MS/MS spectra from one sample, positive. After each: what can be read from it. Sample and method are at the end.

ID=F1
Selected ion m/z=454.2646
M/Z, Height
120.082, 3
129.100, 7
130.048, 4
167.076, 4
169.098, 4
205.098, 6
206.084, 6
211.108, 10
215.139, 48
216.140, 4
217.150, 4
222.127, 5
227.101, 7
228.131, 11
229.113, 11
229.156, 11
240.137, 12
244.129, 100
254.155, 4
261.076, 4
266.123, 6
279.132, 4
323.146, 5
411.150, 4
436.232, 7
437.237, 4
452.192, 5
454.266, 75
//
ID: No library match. No formula scored well. RT = 73 s

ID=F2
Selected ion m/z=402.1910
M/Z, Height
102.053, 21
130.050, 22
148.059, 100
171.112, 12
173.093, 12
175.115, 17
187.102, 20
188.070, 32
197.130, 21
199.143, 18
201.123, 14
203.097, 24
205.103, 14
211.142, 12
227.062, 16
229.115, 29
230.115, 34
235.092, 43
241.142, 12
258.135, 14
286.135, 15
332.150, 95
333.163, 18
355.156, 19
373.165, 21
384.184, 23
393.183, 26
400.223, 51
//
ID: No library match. No formula scored well. Mass differences fit H2O to 384.184. RT = 76 s

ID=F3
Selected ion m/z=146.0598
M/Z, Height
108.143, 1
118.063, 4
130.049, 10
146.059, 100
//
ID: Tentative composition C9H8NO+. RT = 98 s

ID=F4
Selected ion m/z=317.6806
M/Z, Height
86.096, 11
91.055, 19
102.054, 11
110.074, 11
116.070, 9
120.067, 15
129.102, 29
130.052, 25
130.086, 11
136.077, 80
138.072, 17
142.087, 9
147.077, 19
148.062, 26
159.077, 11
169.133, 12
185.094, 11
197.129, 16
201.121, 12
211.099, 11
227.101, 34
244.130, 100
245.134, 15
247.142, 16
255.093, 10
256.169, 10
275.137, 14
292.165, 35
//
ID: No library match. No formula scored well. Low-mass fragments fit 116.070 C5H10NO2+, 102.054 C4H8NO2+, 86.096 C5H12N+. RT = 109 s

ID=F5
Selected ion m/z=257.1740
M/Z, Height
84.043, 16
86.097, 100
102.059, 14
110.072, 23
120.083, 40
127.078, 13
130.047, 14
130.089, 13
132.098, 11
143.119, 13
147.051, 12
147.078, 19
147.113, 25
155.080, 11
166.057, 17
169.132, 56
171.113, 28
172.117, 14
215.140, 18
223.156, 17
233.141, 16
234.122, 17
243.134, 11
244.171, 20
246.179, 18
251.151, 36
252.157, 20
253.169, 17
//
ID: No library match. No formula scored well. Low-mass fragments fit 86.097 C5H12N+. RT = 110 s

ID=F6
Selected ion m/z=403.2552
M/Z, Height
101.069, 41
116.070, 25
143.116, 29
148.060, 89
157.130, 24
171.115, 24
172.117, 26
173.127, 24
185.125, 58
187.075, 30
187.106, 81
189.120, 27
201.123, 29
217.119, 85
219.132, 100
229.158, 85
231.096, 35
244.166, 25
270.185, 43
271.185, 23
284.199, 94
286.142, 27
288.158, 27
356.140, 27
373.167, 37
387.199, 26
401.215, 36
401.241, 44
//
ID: C18H35N4O6+; most likely C18H34N4O6 as [M+H]+. No structure assigned. A better scan would help confirm this. RT = 115 s

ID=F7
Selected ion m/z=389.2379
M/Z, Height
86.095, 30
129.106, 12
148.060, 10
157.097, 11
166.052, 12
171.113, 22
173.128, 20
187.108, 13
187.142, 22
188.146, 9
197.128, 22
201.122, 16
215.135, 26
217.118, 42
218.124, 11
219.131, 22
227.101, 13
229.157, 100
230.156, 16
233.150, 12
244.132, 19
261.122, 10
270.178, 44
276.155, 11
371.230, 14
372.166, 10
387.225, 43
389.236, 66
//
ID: C17H33N4O6+; most likely C17H32N4O6 as [M+H]+. No structure assigned. A better scan would help confirm this. RT = 119 s

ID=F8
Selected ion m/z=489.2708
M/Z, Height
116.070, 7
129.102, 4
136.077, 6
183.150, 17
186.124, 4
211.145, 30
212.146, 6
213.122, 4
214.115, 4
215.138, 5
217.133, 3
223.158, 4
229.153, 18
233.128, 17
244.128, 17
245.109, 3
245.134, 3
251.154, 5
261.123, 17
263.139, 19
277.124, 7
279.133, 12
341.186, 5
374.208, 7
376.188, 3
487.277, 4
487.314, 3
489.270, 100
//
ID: [M+H]+ of C25H36N4O6; a weak lead is CC(C)CC(N)C(=O)N1CCCC1C(=O)NC(Cc1ccc(O)cc1)C(=O)N1CCCC1C(=O)O or something close to it. RT = 157 s.
Ranked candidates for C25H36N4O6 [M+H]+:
CC(C)CC(N)C(=O)N1CCCC1C(=O)NC(Cc1ccc(O)cc1)C(=O)N1CCCC1C(=O)O 13%
CCC(C)C(N)C(=O)N1CCCC1C(=O)NC(Cc1ccc(O)cc1)C(=O)N1CCCC1C(=O)O (in silico) 5%
other 82%

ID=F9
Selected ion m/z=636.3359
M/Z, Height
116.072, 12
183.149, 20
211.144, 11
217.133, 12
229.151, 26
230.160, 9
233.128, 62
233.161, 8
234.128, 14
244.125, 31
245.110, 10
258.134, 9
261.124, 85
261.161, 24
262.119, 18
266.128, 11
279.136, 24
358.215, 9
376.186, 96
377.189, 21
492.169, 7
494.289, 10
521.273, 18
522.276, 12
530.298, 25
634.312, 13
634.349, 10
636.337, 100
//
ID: C34H46N5O7+; most likely C34H45N5O7 as [M+H]+. No structure assigned. A better scan would help confirm this. RT = 187 s

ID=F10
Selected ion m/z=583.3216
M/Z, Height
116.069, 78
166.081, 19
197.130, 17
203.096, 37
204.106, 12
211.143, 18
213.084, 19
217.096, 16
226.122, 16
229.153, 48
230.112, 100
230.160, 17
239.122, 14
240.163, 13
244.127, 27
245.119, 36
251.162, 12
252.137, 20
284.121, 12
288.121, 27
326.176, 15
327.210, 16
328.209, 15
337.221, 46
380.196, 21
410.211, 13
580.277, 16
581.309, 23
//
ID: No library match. No formula scored well. Low-mass fragments fit 116.069 C5H10NO2+. RT = 199 s

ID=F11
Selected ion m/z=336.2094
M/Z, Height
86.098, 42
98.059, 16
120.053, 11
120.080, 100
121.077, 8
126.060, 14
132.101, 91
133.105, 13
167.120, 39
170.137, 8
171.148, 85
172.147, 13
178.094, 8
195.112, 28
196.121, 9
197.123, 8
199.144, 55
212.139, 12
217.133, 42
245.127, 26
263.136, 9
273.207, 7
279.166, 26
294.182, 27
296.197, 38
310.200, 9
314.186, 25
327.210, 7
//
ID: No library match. No formula scored well. Low-mass fragments fit 167.120 C9H15N2O+, 86.098 C5H12N+. RT = 211 s

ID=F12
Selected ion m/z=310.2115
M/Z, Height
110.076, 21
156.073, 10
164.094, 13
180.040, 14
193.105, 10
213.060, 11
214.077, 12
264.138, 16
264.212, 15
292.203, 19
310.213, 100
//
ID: Tentative composition C16H28N3O3+. RT = 228 s

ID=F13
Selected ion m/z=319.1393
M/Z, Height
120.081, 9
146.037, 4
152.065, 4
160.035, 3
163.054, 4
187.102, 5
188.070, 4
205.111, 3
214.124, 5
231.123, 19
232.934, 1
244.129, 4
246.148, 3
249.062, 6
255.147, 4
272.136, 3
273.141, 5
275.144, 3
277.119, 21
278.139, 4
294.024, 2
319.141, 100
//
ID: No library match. Formula candidates: C15H19N4O4+ (score 0.22, explains 83%). Low-mass fragments fit 120.081 C8H10N+. RT = 229 s

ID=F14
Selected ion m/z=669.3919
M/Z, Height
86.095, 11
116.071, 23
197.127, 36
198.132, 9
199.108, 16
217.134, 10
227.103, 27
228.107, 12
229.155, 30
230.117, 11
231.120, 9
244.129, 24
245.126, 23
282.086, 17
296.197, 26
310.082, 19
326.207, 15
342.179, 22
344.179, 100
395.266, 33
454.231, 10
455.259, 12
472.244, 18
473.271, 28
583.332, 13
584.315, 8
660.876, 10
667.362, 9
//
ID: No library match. No formula scored well. Low-mass fragments fit 116.071 C5H10NO2+, 86.095 C5H12N+. RT = 229 s

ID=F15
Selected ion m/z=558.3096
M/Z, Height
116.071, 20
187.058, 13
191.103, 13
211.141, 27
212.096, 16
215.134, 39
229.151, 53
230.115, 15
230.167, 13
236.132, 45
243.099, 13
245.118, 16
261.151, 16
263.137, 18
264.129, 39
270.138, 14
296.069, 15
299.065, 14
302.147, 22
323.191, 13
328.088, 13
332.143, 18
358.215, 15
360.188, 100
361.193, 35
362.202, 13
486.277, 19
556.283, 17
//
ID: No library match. No formula scored well. Low-mass fragments fit 116.071 C5H10NO2+. RT = 234 s

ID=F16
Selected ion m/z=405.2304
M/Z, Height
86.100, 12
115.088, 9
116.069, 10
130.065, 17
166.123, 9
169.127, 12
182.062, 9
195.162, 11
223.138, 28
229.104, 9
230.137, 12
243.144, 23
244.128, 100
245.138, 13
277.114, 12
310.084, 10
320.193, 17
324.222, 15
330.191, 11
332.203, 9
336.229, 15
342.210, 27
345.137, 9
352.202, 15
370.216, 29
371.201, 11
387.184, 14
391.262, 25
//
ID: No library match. No formula scored well. Low-mass fragments fit 116.069 C5H10NO2+, 115.088 C5H11N2O+. RT = 236 s

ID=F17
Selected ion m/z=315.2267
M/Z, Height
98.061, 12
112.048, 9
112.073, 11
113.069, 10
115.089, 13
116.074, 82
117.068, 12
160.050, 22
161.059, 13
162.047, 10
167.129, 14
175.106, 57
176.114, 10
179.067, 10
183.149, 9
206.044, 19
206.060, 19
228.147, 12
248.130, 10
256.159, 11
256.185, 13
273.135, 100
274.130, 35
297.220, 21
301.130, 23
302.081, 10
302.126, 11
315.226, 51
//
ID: Composition C16H31N2O4+; not identified further. A better scan would help confirm this. Some main peaks are unassigned, so the spectrum may be mixed. RT = 247 s

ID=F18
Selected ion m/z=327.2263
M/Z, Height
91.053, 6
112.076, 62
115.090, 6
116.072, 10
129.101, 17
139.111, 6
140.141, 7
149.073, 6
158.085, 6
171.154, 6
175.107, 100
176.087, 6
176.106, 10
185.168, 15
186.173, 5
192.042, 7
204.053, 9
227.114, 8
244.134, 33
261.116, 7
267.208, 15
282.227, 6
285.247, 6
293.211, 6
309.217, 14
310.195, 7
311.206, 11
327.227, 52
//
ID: Main product ions: 175.107 C7H15N2O3+, 112.076 C6H10NO+. Tentative composition C17H31N2O4+. RT = 248 s

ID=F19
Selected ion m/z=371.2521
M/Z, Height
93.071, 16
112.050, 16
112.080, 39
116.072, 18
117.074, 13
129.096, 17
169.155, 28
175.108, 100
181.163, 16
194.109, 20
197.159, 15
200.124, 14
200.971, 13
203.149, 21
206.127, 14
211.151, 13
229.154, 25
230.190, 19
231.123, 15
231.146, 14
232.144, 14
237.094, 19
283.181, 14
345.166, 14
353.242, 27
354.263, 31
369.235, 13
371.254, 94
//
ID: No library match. No formula scored well. Mass differences fit H2O to 353.242. Low-mass fragments fit 116.072 C5H10NO2+, 93.071 C7H9+. RT = 254 s

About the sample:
Sample origin: Staphylococcus epidermidis
Instrument: maXis
Study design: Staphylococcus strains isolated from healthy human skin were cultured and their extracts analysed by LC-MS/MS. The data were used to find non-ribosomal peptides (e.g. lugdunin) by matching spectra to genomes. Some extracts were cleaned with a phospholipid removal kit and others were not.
Setting: healthy human skin isolate
Extract: methanol
Medium: Tryptic Soy Broth
Material: bacterial culture supernatant extract
Dataset: Staphylococcus healthy skin isolates
Accession: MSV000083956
